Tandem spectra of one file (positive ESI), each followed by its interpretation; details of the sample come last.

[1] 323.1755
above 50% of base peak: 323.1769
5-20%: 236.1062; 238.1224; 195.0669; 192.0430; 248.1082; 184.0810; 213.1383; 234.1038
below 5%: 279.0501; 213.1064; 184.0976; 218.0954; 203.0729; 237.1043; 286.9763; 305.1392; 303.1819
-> [M+H]+ of C20H22N2O2; best candidate, uncertain: Gelsemine, C=CC12CN(C)C3C4COC(CC41)C1(C(=O)Nc4ccccc41)C32. Retention 1.0 min.

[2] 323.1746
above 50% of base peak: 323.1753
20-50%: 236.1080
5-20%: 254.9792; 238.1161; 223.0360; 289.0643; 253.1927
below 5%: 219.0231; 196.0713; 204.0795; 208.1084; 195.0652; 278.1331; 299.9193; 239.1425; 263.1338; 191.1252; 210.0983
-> Likely formula C20H22N2O2 ([M+H]+, ion C20H23N2O2+). Retention 1.5 min.

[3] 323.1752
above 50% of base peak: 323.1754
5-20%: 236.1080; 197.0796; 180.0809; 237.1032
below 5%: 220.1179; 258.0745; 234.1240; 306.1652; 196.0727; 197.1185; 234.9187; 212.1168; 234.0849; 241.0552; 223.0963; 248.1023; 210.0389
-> Likely formula C20H22N2O2 ([M+H]+, ion C20H23N2O2+). Retention 2.1 min.

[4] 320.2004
above 50% of base peak: 236.1067 [C16H14NO+ (loss of C6H12)]
20-50%: 238.1229 [C16H16NO+ (loss of C6H10)]
5-20%: 234.1315; 248.1072 [C17H14NO+ (loss of C5H12)]; 208.0762 [C14H10NO+]; 210.1225; 207.0925; 193.0491; 237.1312; 195.0667 [C13H9NO+•]; 290.1352; 264.1115; 243.0558
-> Ion formula probably C22H26NO+. Retention 2.2 min.

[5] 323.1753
above 50% of base peak: 323.1755 [C20H23N2O2+ (precursor)]
20-50%: 236.1078 [C16H14NO+ (loss of C4H9NO)]
5-20%: 210.0922; 238.1228 [C16H16NO+ (loss of C4H7NO)]; 237.1066
below 5%: 239.1281; 195.0706; 262.1250; 196.0744; 293.1653 [C19H21N2O+ (loss of CH2O)]; 218.0997; 209.0790; 292.1346; 202.0722; 224.0996; 192.0752; 199.0985; 190.0653 [C14H8N+]
-> [M+H]+ of C20H22N2O2; best candidate, uncertain: Gelsemine, C=CC12CN(C)C3C4COC(CC41)C1(C(=O)Nc4ccccc41)C32. Retention 2.2 min.
Possible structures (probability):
0.62 Gelsemine, C=CC12CN(C)C3C4COC(CC41)C1(C(=O)Nc4ccccc41)C32 as [M+H]+
0.05 CC=C1CN2CCC34C(=C(C=O)C1CC23)Nc1cc(OC)ccc14 as [M+H]+
0.03 CC=C1C[N+]2(C)CCC34C(=C(C=O)C1CC32)Nc1c(O)cccc14 as [M]+
0.30 other

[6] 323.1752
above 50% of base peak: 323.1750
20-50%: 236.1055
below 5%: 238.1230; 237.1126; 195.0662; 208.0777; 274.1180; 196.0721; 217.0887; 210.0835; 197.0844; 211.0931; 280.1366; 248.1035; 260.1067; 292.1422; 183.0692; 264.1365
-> Likely formula C20H22N2O2 ([M+H]+, ion C20H23N2O2+). Retention 2.2 min.

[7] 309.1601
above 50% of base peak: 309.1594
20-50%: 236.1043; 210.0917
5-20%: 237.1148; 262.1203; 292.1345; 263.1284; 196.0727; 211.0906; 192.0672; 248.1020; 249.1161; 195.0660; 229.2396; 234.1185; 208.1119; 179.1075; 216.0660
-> Ion formula probably C19H21N2O2+. Retention 2.3 min.

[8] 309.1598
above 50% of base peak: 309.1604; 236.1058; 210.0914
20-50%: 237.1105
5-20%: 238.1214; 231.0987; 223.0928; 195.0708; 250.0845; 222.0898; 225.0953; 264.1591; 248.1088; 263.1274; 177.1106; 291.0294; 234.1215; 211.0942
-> Likely formula C19H20N2O2 ([M+H]+, ion C19H21N2O2+). Retention 2.4 min.

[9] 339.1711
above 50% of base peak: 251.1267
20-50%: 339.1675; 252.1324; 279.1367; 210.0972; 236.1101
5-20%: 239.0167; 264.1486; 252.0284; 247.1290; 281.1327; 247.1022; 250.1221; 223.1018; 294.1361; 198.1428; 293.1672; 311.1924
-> Ion formula probably C20H23N2O3+. A better scan would help confirm this. Some main peaks are unassigned, so the spectrum may be mixed. Retention 2.4 min.

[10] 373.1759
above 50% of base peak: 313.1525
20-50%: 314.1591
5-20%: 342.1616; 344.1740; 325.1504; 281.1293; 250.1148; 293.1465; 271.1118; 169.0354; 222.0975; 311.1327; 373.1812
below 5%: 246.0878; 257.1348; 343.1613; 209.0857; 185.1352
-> Ion formula probably C20H25N2O5+. A better scan would help confirm this. Retention 2.5 min.

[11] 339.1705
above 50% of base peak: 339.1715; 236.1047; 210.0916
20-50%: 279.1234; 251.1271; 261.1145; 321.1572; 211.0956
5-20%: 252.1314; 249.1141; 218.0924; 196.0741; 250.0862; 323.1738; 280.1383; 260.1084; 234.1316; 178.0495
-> Likely formula C20H22N2O3 ([M+H]+, ion C20H23N2O3+). Retention 2.5 min.

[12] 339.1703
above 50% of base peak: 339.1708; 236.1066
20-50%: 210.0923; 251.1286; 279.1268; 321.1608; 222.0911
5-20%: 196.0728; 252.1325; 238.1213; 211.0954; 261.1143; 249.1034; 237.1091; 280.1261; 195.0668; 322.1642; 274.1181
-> Likely formula C20H22N2O3 ([M+H]+, ion C20H23N2O3+). Retention 2.6 min.

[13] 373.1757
above 50% of base peak: 342.1575 [C19H22N2O4+•]; 263.1145 [C14H17NO4+•]
20-50%: 295.1402 [C15H21NO5+•]; 343.1603; 325.1544 [C19H21N2O3+ (loss of CH4O2)]; 315.1363; 311.1414; 246.0918 [C17H12NO+]; 341.1469; 340.1375
5-20%: 281.1281 [C17H17N2O2+ (loss of C3H8O3)]; 293.1281 [C18H17N2O2+ (loss of C2H8O3)]; 202.0879; 197.0699 [C12H9N2O+]; 340.1759; 262.0861 [C17H12NO2+]; 223.1012; 245.0840 [C17H11NO+•]
-> Ion formula probably C20H25N2O5+. Retention 2.7 min.

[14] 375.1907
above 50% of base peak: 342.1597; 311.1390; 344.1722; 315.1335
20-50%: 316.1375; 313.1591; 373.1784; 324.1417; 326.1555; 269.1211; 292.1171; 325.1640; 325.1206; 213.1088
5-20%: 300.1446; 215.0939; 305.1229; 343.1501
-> Ion formula probably C20H27N2O5+. Retention 2.7 min.

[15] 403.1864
above 50% of base peak: 355.1661 [C20H23N2O4+ (loss of CH4O2)]; 343.1638 [C19H23N2O4+ (loss of C2H4O2)]
20-50%: 325.1517 [C16H23NO6+•]; 344.1706; 326.1557
5-20%: 307.1454; 356.1681; 289.1361; 265.1288; 234.0953; 208.0690; 212.0850; 277.1382 [C11H21N2O6+]; 330.1238; 403.1847 [C21H27N2O6+ (precursor)]; 320.9868; 216.0592; 241.0848 [C15H13O3+]
-> Ion formula probably C21H27N2O6+. Retention 2.7 min.

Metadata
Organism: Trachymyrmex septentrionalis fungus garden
Acquired on: maXis
Study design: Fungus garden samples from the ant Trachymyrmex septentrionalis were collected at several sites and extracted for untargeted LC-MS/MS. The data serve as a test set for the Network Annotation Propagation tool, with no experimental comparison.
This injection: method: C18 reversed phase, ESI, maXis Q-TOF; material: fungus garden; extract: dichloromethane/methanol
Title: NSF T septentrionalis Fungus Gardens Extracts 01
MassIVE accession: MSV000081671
